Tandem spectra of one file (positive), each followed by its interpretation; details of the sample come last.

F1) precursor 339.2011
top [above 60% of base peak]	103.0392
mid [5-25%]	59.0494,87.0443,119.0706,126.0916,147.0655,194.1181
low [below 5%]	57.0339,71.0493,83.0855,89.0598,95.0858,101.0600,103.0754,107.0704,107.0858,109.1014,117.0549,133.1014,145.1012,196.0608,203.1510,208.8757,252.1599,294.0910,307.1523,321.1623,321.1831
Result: Ion formula probably C15H31O8+. Observed at 823 s.
Fragment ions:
  147.0655 C6H11O4+ loss of C9H20O4
  119.0706 C5H11O3+
  103.0392 C4H7O3+
  87.0443 C4H7O2+
  59.0494 C3H7O+

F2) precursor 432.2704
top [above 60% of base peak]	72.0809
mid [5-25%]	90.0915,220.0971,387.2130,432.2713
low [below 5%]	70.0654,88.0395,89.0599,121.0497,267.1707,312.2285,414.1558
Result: Ranked ion formulas (unconfirmed): C20H38N3O7+ 0.51. The first would be C20H37N3O7 as [M+H]+. Under C20H38N3O7+: fragment formulas: 387.2130 C18H31N2O7+, 220.0971 C12H14NO3+, 90.0915 C4H12NO+, 72.0809 C4H10N+. Observed at 819 s.

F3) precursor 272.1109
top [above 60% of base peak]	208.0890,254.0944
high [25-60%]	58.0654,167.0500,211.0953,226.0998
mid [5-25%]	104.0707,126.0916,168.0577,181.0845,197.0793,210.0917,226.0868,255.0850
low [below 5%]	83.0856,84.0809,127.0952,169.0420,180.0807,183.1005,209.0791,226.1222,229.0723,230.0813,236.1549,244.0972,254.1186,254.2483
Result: Ion formula probably C15H15N2O3+. What was isolated is the M+1 isotope of that ion. Observed at 840 s.

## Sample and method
Mass spectrometer: Q Exactive HF
Extract: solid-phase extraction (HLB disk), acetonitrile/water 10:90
Material: river surface water
Setting: river, Luxembourg monitoring
Method: LC-HRMS Q Exactive HF, positive mode
Title: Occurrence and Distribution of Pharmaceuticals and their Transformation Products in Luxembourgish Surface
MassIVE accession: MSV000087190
